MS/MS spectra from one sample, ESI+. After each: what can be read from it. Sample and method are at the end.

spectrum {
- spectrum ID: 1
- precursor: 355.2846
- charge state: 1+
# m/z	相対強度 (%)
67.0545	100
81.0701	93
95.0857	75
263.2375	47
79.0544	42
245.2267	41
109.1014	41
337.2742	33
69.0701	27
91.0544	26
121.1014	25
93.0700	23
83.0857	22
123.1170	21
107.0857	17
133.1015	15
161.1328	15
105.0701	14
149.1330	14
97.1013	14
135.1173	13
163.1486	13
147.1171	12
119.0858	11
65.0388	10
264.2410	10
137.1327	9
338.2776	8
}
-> C21H39O4+; most likely C21H38O4 as [M+H]+. No structure assigned. (p = 0.96). Elutes at 3.4 min. Collision energy 53.
Peaks: 337.2742 = C21H37O3+ | 263.2375 = C18H31O+ | 245.2267 = C18H29+ | 163.1486 = C12H19+ | 161.1328 = C12H17+ | 149.1330 = C11H17+ | 147.1171 = C11H15+ | 137.1327 = C10H17+ | 135.1173 = C10H15+ | 133.1015 = C10H13+ | 123.1170 = C9H15+ | 121.1014 = C9H13+ | 119.0858 = C9H11+ | 109.1014 = C8H13+ | 107.0857 = C8H11+ | 105.0701 = C8H9+ | 97.1013 = C7H13+ | 95.0857 = C7H11+ | 93.0700 = C7H9+ | 91.0544 = C7H7+ | 83.0857 = C6H11+ | 81.0701 = C6H9+ | 79.0544 = C6H7+ | 69.0701 = C5H9+ | 67.0545 = C5H7+ | 65.0388 = C5H5+

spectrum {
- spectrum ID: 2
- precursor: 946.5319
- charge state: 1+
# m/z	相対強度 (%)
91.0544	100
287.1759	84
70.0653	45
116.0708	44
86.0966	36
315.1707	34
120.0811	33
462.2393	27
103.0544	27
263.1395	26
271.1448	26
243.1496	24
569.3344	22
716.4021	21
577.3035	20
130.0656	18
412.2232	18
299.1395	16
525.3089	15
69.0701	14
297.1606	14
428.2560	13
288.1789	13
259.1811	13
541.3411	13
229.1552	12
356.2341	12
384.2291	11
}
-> Fragments with one fitting formula: 130.0656 C9H8N+, 120.0811 C8H10N+, 116.0708 C5H10NO2+, 103.0544 C8H7+, 91.0544 C7H7+, 86.0966 C5H12N+, 70.0653 C4H8N+, 69.0701 C5H9+. Often a marker: 130.0656 (indole methylene), 120.0811 (phenylalanine immonium), 91.0544 (benzyl or tropylium); isomers are possible. Elutes at 3.4 min. Collision energy 53.

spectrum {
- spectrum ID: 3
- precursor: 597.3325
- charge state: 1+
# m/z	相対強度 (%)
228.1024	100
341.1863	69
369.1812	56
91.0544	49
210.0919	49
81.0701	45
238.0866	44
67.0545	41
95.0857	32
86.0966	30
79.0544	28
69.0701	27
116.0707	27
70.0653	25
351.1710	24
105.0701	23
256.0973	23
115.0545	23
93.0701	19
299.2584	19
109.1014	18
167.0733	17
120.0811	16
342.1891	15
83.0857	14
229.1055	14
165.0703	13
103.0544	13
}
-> Fragments with one fitting formula: 120.0811 C8H10N+, 116.0707 C5H10NO2+, 115.0545 C9H7+, 109.1014 C8H13+, 105.0701 C8H9+, 103.0544 C8H7+, 95.0857 C7H11+, 93.0701 C7H9+, 91.0544 C7H7+, 86.0966 C5H12N+, 83.0857 C6H11+, 81.0701 C6H9+, 79.0544 C6H7+, 70.0653 C4H8N+, 69.0701 C5H9+, 67.0545 C5H7+. Often a marker: 120.0811 (phenylalanine immonium), 91.0544 (benzyl or tropylium), 86.0966 (leucine or isoleucine immonium); isomers are possible. Formula candidates: C37H45N2O5+, score 0.11. Elutes at 3.4 min. Collision energy 53.

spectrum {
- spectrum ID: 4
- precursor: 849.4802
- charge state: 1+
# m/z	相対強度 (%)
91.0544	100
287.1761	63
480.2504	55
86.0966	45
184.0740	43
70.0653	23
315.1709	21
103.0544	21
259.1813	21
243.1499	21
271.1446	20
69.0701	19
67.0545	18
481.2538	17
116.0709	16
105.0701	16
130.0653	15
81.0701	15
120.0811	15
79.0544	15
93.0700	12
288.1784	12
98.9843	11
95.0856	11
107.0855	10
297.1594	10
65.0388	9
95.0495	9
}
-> Fragments with one fitting formula: 130.0653 C9H8N+, 120.0811 C8H10N+, 116.0709 C5H10NO2+, 107.0855 C8H11+, 105.0701 C8H9+, 103.0544 C8H7+, 95.0856 C7H11+, 95.0495 C6H7O+, 93.0700 C7H9+, 91.0544 C7H7+, 86.0966 C5H12N+, 81.0701 C6H9+, 79.0544 C6H7+, 70.0653 C4H8N+, 69.0701 C5H9+, 67.0545 C5H7+, 65.0388 C5H5+. Often a marker: 130.0653 (indole methylene), 91.0544 (benzyl or tropylium), 70.0653 (proline immonium); isomers are possible. Elutes at 3.4 min. Collision energy 53.

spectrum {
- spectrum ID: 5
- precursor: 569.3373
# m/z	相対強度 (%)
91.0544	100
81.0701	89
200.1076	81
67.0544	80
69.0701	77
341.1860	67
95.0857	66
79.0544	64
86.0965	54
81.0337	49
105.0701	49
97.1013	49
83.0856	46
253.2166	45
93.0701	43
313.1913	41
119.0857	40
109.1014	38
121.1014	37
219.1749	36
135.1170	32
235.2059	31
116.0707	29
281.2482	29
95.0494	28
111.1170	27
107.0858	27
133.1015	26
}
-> Fragments with one fitting formula: 135.1170 C10H15+, 133.1015 C10H13+, 121.1014 C9H13+, 119.0857 C9H11+, 116.0707 C5H10NO2+, 111.1170 C8H15+, 109.1014 C8H13+, 107.0858 C8H11+, 105.0701 C8H9+, 97.1013 C7H13+, 95.0857 C7H11+, 95.0494 C6H7O+, 93.0701 C7H9+, 91.0544 C7H7+, 86.0965 C5H12N+, 83.0856 C6H11+, 81.0701 C6H9+, 81.0337 C5H5O+, 79.0544 C6H7+, 69.0701 C5H9+, 67.0544 C5H7+. Often a marker: 91.0544 (benzyl or tropylium); isomers are possible. Formula candidates: C36H45N2O4+, score 0.09. The spectrum may be mixed. Elutes at 3.4 min. Collision energy 53.

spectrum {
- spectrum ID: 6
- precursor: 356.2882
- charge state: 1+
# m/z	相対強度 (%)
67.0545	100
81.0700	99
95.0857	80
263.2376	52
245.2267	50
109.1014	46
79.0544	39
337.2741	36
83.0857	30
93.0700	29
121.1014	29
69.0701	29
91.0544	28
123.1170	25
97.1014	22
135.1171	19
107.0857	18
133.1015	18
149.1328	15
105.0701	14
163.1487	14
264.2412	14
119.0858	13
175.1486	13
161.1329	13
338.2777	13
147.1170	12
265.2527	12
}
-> Probably MG 18:2, C21H38O4, as [M+H]+. The selected precursor is its M+1 isotope peak. (p = 0.78). Elutes at 3.5 min. Collision energy 53.

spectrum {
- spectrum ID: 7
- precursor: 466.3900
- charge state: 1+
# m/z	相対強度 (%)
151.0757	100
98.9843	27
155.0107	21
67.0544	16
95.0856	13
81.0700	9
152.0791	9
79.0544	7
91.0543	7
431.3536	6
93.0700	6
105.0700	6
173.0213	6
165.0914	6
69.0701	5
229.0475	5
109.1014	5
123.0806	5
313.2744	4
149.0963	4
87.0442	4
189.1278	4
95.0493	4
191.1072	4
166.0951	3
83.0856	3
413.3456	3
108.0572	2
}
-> Best ion formula, uncertain: C28H52NO4+. (p = 0.59). Elutes at 3.5 min. Collision energy 53.
Peaks: 431.3536 = C28H47O3+ | 313.2744 = C19H37O3+ | 165.0914 = C10H13O2+ | 151.0757 = C9H11O2+ | 149.0963 = C10H13O+ | 123.0806 = C8H11O+ | 109.1014 = C8H13+ | 105.0700 = C8H9+ | 95.0856 = C7H11+ | 93.0700 = C7H9+ | 91.0543 = C7H7+ | 81.0700 = C6H9+ | 79.0544 = C6H7+ | 69.0701 = C5H9+ | 67.0544 = C5H7+

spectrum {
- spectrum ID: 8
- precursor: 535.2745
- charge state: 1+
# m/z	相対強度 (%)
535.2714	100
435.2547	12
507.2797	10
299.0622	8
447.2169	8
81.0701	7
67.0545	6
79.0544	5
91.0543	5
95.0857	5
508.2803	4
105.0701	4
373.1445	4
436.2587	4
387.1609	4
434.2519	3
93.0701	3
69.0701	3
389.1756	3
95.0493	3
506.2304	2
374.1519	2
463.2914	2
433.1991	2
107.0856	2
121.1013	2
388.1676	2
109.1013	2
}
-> Precursor loses CO to 507.2797. Fragments with one fitting formula: 121.1013 C9H13+, 109.1013 C8H13+, 107.0856 C8H11+, 105.0701 C8H9+, 95.0857 C7H11+, 95.0493 C6H7O+, 93.0701 C7H9+, 91.0543 C7H7+, 81.0701 C6H9+, 79.0544 C6H7+, 69.0701 C5H9+, 67.0545 C5H7+. Often a marker: 91.0543 (benzyl or tropylium); isomers are possible. Elutes at 3.5 min. Collision energy 53.

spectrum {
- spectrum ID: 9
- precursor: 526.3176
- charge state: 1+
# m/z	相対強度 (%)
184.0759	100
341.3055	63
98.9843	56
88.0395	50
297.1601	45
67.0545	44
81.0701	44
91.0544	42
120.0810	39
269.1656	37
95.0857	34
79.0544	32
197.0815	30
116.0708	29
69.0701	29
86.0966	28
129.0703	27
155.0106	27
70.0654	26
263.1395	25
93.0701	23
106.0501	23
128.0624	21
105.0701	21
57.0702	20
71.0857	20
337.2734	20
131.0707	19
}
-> Fragments with one fitting formula: 131.0707 C6H11O3+, 129.0703 C10H9+, 120.0810 C8H10N+, 116.0708 C5H10NO2+, 106.0501 C3H8NO3+, 105.0701 C8H9+, 95.0857 C7H11+, 93.0701 C7H9+, 91.0544 C7H7+, 88.0395 C3H6NO2+, 86.0966 C5H12N+, 81.0701 C6H9+, 79.0544 C6H7+, 71.0857 C5H11+, 70.0654 C4H8N+, 69.0701 C5H9+, 67.0545 C5H7+, 57.0702 C4H9+. Often a marker: 120.0810 (phenylalanine immonium), 91.0544 (benzyl or tropylium), 70.0654 (proline immonium); isomers are possible. Elutes at 3.5 min. Collision energy 53.

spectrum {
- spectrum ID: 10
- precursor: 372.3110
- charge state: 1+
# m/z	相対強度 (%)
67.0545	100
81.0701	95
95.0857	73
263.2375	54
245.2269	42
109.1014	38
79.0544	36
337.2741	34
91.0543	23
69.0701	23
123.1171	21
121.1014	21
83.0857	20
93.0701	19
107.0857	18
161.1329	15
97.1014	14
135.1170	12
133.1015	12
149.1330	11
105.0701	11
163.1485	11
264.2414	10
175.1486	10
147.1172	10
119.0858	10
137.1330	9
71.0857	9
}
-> Tentatively the lipid MG 18:2 (C21H38O4, [M+NH4]+). (p = 0.52). Elutes at 3.6 min. Collision energy 53.
Peaks: 337.2741 = C21H37O3+ | 263.2375 = C18H31O+ | 245.2269 = C18H29+ | 175.1486 = C13H19+ | 163.1485 = C12H19+ | 161.1329 = C12H17+ | 149.1330 = C11H17+ | 147.1172 = C11H15+ | 137.1330 = C10H17+ | 135.1170 = C10H15+ | 133.1015 = C10H13+ | 123.1171 = C9H15+ | 121.1014 = C9H13+ | 119.0858 = C9H11+ | 109.1014 = C8H13+ | 107.0857 = C8H11+ | 105.0701 = C8H9+ | 97.1014 = C7H13+ | 95.0857 = C7H11+ | 93.0701 = C7H9+ | 91.0543 = C7H7+ | 83.0857 = C6H11+ | 81.0701 = C6H9+ | 79.0544 = C6H7+ | 71.0857 = C5H11+ | 69.0701 = C5H9+ | 67.0545 = C5H7+

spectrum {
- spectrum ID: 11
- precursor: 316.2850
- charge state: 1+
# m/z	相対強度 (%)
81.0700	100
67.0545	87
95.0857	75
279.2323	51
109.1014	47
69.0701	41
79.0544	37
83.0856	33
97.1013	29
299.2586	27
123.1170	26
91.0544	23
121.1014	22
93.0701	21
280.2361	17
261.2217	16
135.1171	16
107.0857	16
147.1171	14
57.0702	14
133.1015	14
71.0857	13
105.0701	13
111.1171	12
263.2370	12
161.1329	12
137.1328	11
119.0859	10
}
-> Best ion formula, uncertain: C18H38NO3+. A better scan would help confirm this. (p = 0.84). Elutes at 3.6 min. Collision energy 53.
Peaks: 299.2586 = C18H35O3+ | 263.2370 = C18H31O+ | 161.1329 = C12H17+ | 147.1171 = C11H15+ | 137.1328 = C10H17+ | 135.1171 = C10H15+ | 133.1015 = C10H13+ | 123.1170 = C9H15+ | 121.1014 = C9H13+ | 119.0859 = C9H11+ | 111.1171 = C8H15+ | 109.1014 = C8H13+ | 107.0857 = C8H11+ | 105.0701 = C8H9+ | 97.1013 = C7H13+ | 95.0857 = C7H11+ | 93.0701 = C7H9+ | 91.0544 = C7H7+ | 83.0856 = C6H11+ | 81.0700 = C6H9+ | 79.0544 = C6H7+ | 71.0857 = C5H11+ | 69.0701 = C5H9+ | 67.0545 = C5H7+ | 57.0702 = C4H9+

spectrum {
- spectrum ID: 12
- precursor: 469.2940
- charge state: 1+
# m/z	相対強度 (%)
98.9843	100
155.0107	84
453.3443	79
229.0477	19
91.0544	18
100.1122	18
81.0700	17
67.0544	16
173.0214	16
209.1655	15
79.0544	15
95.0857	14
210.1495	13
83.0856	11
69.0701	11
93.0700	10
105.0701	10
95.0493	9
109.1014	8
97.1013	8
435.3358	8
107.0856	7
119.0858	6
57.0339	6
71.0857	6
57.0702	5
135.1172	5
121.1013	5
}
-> Fragments with one fitting formula: 135.1172 C10H15+, 119.0858 C9H11+, 109.1014 C8H13+, 107.0856 C8H11+, 105.0701 C8H9+, 100.1122 C6H14N+, 97.1013 C7H13+, 95.0857 C7H11+, 95.0493 C6H7O+, 93.0700 C7H9+, 91.0544 C7H7+, 83.0856 C6H11+, 81.0700 C6H9+, 79.0544 C6H7+, 71.0857 C5H11+, 69.0701 C5H9+, 67.0544 C5H7+, 57.0702 C4H9+, 57.0339 C3H5O+. Often a marker: 91.0544 (benzyl or tropylium); isomers are possible. Elutes at 3.6 min. Collision energy 53.

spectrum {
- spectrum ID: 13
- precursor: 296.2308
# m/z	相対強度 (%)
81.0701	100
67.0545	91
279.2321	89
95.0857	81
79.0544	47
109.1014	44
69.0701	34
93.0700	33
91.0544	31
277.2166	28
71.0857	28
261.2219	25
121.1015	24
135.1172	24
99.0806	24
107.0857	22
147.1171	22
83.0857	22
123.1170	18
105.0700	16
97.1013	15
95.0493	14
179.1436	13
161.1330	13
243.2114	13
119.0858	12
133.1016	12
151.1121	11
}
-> Composition C18H31O3+; not identified further. The selected precursor is its M+1 isotope peak. (p = 0.96). Elutes at 3.6 min. Collision energy 53.

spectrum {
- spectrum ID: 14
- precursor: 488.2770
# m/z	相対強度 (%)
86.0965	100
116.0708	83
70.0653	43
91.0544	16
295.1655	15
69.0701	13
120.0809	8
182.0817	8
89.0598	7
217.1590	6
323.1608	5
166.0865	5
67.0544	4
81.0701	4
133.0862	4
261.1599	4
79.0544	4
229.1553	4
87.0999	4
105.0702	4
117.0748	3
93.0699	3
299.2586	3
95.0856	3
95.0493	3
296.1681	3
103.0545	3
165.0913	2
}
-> C26H38N3O6+; most likely C26H37N3O6 as [M+H]+. No structure assigned. Class: Carboxylic acids and derivatives. (p = 0.77). Elutes at 3.6 min. Collision energy 53.
Peaks: 323.1608 = C16H23N2O5+ | 295.1655 = C15H23N2O4+ | 261.1599 = C15H21N2O2+ | 217.1590 = C15H21O+ | 182.0817 = C9H12NO3+ | 166.0865 = C9H12NO2+ | 120.0809 = C8H10N+ | 116.0708 = C5H10NO2+ | 91.0544 = C7H7+ | 86.0965 = C5H12N+ | 81.0701 = C6H9+ | 70.0653 = C4H8N+ | 69.0701 = C5H9+ | 67.0544 = C5H7+
Structure candidates for C26H37N3O6 [M+H]+, most likely first: CCC(C)C(NC(=O)C(=O)Cc1ccccc1)C(=O)NC(C(=O)N1CCCC1C(=O)O)C(C)CC (in silico) (9%) | CCC(C)C(NC(=O)C(CC(C)C)NC(=O)C(=O)Cc1ccccc1)C(=O)N1CCCC1C(=O)O (in silico) (3%) | none of these (88%)

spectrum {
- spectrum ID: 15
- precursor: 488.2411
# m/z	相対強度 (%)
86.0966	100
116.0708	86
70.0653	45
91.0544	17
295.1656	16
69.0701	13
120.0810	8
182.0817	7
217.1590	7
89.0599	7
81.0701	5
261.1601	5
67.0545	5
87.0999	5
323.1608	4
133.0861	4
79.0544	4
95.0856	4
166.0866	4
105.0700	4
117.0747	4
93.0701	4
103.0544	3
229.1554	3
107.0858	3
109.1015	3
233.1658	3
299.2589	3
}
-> Fragments with one fitting formula: 120.0810 C8H10N+, 116.0708 C5H10NO2+, 91.0544 C7H7+, 89.0599 C4H9O2+, 86.0966 C5H12N+, 81.0701 C6H9+, 70.0653 C4H8N+, 69.0701 C5H9+. Often a marker: 91.0544 (benzyl or tropylium), 86.0966 (leucine or isoleucine immonium), 70.0653 (proline immonium); isomers are possible. The spectrum may be mixed. Elutes at 3.7 min. Collision energy 53.

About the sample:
Species named by the depositors: Mus musculus
Mass spectrometer: Thermo Q Exactive Orbitrap
Sample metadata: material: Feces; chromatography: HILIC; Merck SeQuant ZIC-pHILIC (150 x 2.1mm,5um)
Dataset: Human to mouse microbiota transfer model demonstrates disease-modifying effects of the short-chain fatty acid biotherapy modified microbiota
